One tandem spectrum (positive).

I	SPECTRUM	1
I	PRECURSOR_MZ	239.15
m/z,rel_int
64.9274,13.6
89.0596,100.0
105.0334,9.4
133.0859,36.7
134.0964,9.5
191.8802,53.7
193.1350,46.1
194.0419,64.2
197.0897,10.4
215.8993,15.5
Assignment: Small ions: 134.0964 C9H12N+, 133.0859 C6H13O3+, 89.0596 C4H9O2+. Often a marker: 133.0859 (polyethylene glycol unit), 89.0596 (polyethylene glycol unit); isomers are possible. RT = 4.9 min

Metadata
Source: Homo sapiens
Acquired on: Q Exactive
Clinical group: resistant hypertension patients
Method: pHILIC, Q Exactive, positive mode MS/MS
Material: urine
Extract: chloroform/methanol/water (1:3:1)
Smoking: NonSmoker
Study: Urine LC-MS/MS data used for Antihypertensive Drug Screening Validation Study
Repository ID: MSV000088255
